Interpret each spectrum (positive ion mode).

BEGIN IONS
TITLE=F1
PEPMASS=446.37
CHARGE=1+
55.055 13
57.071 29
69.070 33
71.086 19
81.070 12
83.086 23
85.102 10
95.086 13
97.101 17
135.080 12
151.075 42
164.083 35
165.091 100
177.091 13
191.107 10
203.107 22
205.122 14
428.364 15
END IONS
Low-mass fragments fit 135.080 C9H11O+, 97.101 C7H13+, 95.086 C7H11+, 85.102 C6H13+, 83.086 C6H11+, 81.070 C6H9+, 71.086 C5H11+. RT 9.2 min.

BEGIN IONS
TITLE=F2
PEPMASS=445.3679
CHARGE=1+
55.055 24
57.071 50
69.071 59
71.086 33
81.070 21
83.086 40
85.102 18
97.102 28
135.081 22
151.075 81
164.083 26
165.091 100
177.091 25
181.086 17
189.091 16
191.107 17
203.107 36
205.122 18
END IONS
Low-mass fragments fit 135.081 C9H11O+, 97.102 C7H13+, 85.102 C6H13+, 83.086 C6H11+, 81.070 C6H9+. RT 9.2 min.

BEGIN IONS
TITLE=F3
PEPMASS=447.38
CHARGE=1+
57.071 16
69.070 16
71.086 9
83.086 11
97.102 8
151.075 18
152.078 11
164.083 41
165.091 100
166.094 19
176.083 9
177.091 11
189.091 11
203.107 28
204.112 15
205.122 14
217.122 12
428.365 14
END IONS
Low-mass fragments fit 97.102 C7H13+, 83.086 C6H11+. RT 9.2 min.

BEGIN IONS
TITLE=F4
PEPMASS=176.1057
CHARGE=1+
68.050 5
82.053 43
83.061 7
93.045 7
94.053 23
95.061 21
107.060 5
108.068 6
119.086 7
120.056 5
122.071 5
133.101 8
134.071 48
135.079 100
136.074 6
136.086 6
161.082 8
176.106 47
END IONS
Low-mass fragments fit 161.082 C8H9N4+, 134.071 C7H8N3+, 133.101 C10H13+, 122.071 C6H8N3+, 120.056 C6H6N3+, 119.086 C9H11+, 68.050 C4H6N+. RT 9.2 min.

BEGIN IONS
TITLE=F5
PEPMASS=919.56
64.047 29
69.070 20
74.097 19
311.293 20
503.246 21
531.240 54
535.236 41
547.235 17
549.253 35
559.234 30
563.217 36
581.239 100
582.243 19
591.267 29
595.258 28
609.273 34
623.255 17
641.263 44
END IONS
Low-mass fragments fit 74.097 C4H12N+. RT 9.2 min.

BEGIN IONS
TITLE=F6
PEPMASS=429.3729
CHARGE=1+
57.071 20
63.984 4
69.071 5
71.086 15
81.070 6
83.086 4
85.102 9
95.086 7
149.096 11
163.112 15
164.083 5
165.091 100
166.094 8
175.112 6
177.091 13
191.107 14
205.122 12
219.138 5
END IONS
Low-mass fragments fit 163.112 C11H15O+, 149.096 C10H13O+, 95.086 C7H11+, 85.102 C6H13+, 81.070 C6H9+. RT 9.2 min.

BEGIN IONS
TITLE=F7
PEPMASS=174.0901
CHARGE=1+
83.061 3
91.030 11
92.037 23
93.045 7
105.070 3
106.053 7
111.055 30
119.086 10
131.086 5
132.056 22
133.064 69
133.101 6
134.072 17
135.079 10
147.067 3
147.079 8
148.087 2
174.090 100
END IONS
Low-mass fragments fit 134.072 C7H8N3+, 132.056 C7H6N3+, 131.086 C10H11+, 119.086 C9H11+. RT 9.2 min.

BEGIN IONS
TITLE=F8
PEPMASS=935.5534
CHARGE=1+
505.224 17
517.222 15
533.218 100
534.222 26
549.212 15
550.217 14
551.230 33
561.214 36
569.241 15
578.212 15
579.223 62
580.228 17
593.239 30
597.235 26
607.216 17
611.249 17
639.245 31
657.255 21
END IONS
No annotation. RT 9.2 min.

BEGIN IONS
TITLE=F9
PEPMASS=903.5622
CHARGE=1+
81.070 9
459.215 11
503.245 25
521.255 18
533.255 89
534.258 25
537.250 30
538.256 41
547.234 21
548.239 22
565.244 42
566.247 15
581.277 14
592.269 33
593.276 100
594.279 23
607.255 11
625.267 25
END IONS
Low-mass fragments fit 81.070 C6H9+. RT 9.2 min.

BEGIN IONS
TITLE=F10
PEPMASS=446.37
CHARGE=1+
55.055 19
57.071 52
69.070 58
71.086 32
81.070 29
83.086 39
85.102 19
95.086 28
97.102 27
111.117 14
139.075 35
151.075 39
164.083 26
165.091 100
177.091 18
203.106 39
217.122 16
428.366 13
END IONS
Best ion formula, uncertain: C29H49O3+. The selected precursor is its M+1 isotope peak. Confidence 0.59. RT 9.2 min.

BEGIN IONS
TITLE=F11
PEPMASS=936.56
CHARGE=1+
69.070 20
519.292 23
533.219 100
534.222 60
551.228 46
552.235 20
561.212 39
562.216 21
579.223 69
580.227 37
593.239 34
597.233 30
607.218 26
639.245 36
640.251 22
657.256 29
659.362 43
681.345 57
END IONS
Low-mass fragments fit 69.070 C5H9+. RT 9.2 min.

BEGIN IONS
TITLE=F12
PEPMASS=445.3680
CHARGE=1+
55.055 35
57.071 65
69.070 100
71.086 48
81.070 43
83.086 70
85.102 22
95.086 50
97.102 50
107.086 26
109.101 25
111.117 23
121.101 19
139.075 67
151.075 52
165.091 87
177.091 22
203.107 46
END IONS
Low-mass fragments fit 111.117 C8H15+, 109.101 C8H13+, 107.086 C8H11+, 97.102 C7H13+, 95.086 C7H11+, 85.102 C6H13+, 83.086 C6H11+, 81.070 C6H9+. RT 9.2 min.

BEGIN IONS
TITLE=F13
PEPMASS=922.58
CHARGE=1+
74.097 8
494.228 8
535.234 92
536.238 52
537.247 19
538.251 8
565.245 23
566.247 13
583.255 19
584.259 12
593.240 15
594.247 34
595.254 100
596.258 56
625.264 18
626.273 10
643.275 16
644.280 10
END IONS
Best ion formula, uncertain: C55H77N4O8+. The selected precursor is its M+1 isotope peak. Confidence 0.61. RT 9.2 min.

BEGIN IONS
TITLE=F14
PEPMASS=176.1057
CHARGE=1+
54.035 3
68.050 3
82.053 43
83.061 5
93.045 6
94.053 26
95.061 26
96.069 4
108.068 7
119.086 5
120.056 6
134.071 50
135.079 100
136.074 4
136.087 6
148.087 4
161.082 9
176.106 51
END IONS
Low-mass fragments fit 136.087 C7H10N3+, 134.071 C7H8N3+, 120.056 C6H6N3+, 119.086 C9H11+. RT 9.2 min.

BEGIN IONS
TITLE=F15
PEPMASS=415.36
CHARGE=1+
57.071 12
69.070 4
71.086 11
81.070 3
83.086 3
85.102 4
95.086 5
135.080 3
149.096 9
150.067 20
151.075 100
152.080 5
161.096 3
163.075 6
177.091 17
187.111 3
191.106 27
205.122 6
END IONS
Low-mass fragments fit 149.096 C10H13O+, 95.086 C7H11+, 71.086 C5H11+. RT 9.2 min.

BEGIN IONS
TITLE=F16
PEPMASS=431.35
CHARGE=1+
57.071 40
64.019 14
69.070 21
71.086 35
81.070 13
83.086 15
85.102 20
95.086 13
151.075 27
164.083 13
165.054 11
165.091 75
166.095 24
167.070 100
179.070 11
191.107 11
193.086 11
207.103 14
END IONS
Low-mass fragments fit 95.086 C7H11+, 85.102 C6H13+, 83.086 C6H11+, 81.070 C6H9+, 69.070 C5H9+. RT 9.2 min.

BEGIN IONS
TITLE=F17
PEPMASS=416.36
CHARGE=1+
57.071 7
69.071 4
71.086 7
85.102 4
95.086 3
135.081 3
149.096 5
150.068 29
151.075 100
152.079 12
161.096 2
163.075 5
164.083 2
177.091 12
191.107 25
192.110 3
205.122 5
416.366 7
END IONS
Low-mass fragments fit 149.096 C10H13O+, 71.086 C5H11+. RT 9.2 min.

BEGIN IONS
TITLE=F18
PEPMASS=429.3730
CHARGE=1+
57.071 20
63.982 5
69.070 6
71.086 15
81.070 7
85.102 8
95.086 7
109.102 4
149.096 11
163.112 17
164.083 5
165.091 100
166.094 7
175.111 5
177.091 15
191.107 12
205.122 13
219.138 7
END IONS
Low-mass fragments fit 163.112 C11H15O+, 149.096 C10H13O+, 95.086 C7H11+, 85.102 C6H13+, 81.070 C6H9+, 71.086 C5H11+, 69.070 C5H9+. RT 9.2 min.

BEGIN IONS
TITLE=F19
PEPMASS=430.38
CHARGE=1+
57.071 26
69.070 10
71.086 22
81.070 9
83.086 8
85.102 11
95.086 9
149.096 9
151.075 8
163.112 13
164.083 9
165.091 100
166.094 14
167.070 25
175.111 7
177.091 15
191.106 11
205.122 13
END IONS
Low-mass fragments fit 163.112 C11H15O+, 149.096 C10H13O+, 95.086 C7H11+, 85.102 C6H13+, 83.086 C6H11+, 81.070 C6H9+, 71.086 C5H11+, 69.070 C5H9+. RT 9.2 min.

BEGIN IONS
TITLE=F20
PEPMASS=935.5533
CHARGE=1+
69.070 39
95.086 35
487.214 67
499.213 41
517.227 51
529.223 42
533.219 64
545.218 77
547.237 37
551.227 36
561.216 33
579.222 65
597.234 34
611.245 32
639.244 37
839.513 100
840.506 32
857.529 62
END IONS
Low-mass fragments fit 95.086 C7H11+. RT 9.3 min.

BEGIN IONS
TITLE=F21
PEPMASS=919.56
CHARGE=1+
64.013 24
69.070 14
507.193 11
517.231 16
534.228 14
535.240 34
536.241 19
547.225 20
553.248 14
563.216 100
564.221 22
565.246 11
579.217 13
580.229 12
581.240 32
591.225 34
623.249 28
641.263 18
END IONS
Low-mass fragments fit 69.070 C5H9+. RT 9.3 min.

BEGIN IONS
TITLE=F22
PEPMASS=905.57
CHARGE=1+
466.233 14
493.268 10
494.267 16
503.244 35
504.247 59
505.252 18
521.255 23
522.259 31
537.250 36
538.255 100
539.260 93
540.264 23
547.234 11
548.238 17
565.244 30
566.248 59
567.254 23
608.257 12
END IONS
Likely formula C55H74N4O7 ([M+H]+, ion C55H75N4O7+). The selected precursor is its M+2 isotope peak. Confidence 0.77. RT 9.3 min.

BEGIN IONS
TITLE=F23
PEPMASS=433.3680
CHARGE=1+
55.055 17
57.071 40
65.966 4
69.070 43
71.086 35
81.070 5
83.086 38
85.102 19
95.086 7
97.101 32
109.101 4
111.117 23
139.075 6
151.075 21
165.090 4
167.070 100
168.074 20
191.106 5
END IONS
Low-mass fragments fit 111.117 C8H15+, 97.101 C7H13+, 95.086 C7H11+, 85.102 C6H13+, 83.086 C6H11+, 69.070 C5H9+. RT 9.3 min.

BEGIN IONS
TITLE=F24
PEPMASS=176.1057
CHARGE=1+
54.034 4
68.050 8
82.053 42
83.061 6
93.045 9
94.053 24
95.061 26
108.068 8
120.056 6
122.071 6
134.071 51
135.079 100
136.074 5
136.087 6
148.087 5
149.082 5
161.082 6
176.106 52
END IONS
Low-mass fragments fit 161.082 C8H9N4+, 136.087 C7H10N3+, 134.071 C7H8N3+, 122.071 C6H8N3+, 120.056 C6H6N3+. RT 9.3 min.

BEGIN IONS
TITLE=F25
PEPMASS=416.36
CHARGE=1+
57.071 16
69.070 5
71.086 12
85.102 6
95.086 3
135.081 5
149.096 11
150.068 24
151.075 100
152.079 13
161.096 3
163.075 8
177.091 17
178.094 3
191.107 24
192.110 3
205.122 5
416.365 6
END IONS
Low-mass fragments fit 149.096 C10H13O+, 135.081 C9H11O+, 85.102 C6H13+. RT 9.3 min.

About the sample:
Source: Euphorbiaceae
MS platform: Q-Exactive Plus
Study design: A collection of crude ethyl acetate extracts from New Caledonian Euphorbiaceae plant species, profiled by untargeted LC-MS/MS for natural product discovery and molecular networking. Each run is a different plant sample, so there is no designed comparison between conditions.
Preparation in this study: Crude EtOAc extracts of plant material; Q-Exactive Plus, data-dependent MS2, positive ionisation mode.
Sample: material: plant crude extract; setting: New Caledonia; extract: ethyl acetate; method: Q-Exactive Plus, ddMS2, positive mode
Title: New Caledonian Euphorbiaceae part1
Tags: euphorbiaceae, new-caledonia
